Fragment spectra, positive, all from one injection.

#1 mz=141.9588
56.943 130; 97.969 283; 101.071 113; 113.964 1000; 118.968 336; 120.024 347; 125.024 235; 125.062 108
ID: Reads as inorganic or metal-containing ion. Observed at 4.3 min. Collision energy 30.

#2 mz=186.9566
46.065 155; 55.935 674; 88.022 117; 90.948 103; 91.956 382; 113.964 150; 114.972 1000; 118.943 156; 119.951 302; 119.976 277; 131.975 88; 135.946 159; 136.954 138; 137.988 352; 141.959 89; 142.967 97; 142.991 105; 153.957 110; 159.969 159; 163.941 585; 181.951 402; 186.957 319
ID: Reads as inorganic or metal-containing ion. Observed at 4.4 min. Collision energy 30.

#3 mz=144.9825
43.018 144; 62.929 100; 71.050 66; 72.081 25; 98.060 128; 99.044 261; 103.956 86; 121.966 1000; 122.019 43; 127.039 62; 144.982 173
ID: Reads as inorganic or metal-containing ion. This scan alone may not settle the call. Observed at 4.4 min. Collision energy 30.

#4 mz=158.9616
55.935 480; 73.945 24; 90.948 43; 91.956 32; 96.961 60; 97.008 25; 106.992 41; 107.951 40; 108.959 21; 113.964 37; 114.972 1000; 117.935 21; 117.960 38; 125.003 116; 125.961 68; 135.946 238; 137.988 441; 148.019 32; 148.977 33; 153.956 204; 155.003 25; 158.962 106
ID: Reads as inorganic or metal-containing ion. Observed at 4.4 min. Collision energy 30.

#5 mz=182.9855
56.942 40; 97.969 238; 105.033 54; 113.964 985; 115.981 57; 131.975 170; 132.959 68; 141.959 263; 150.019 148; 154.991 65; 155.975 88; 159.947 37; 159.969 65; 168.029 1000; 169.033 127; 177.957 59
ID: Reads as inorganic or metal-containing ion. Observed at 4.4 min. Collision energy 30.

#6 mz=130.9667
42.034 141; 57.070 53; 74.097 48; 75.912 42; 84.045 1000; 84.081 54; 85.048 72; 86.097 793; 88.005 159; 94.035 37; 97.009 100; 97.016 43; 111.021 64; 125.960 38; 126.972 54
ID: Unassigned. Observed at 4.4 min. Collision energy 30.

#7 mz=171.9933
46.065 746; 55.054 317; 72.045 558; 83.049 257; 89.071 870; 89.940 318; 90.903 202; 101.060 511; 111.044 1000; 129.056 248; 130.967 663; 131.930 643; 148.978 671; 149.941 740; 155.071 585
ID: Reads as inorganic or metal-containing ion. This scan alone may not settle the call. Observed at 4.4 min. Collision energy 30.

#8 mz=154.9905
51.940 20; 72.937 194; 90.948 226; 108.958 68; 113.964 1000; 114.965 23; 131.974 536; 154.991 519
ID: Reads as inorganic or metal-containing ion. Observed at 4.4 min. Collision energy 30.

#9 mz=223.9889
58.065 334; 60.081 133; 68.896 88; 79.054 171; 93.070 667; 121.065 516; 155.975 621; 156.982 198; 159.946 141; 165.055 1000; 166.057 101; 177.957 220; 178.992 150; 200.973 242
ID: Unassigned. The spectrum may be mixed. Observed at 4.4 min. Collision energy 30.

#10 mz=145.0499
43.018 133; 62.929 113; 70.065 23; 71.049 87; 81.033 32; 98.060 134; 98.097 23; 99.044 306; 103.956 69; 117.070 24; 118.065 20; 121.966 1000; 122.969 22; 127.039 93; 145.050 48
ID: The ion is C6H9O4+. Much of the strong signal is not assigned to this ion. The spectrum may be mixed. Observed at 4.4 min. Collision energy 30.

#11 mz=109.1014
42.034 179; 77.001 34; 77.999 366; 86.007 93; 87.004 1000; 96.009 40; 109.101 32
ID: Best ion formula, uncertain: C8H13+. May be an in-source fragment. Much of the strong signal is not assigned to this ion. The spectrum may be mixed. Observed at 4.4 min. Collision energy 30.

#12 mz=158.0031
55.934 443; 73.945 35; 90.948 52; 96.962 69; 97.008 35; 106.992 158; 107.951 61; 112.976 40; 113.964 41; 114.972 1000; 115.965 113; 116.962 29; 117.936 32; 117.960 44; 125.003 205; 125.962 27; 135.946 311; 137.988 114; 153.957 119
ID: Reads as inorganic or metal-containing ion. Observed at 4.4 min. Collision energy 30.

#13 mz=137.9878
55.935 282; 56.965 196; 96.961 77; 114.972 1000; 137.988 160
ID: Reads as inorganic or metal-containing ion. Observed at 4.4 min. Collision energy 30.

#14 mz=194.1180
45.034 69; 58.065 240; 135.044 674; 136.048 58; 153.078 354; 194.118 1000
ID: C11H16NO2+; most likely C11H15NO2 as [M+H]+. No structure assigned. Observed at 4.4 min. Collision energy 30.
Structure candidates for C11H15NO2 [M+H]+, most likely first: 1,3-Benzodioxolylbutanamine, CCC(N)Cc1ccc2c(c1)OCO2 (0.09) | CNC(C)Cc1cccc(C(=O)O)c1 (in silico) (0.07) | 3-[[ethyl(methyl)amino]methyl]benzoic acid, CCN(C)Cc1cccc(C(=O)O)c1 (0.03) | other (0.81)
Fragment ions: m/z 45.034 C2H5O+ | m/z 58.065 C3H8N+ | m/z 135.044 C8H7O2+ | m/z 194.118 C11H16NO2+ (precursor)

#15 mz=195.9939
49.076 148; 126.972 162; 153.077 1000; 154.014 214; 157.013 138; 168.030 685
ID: No annotation. Observed at 4.4 min. Collision energy 30.

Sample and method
Mass spectrometer: Thermo Orbitrap Exploris 120
Material: sterilized milk culture
Group: psychrophile
Treatment: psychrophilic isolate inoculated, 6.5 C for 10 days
Strain: isolate D73
Method: positive ion mode
Sample: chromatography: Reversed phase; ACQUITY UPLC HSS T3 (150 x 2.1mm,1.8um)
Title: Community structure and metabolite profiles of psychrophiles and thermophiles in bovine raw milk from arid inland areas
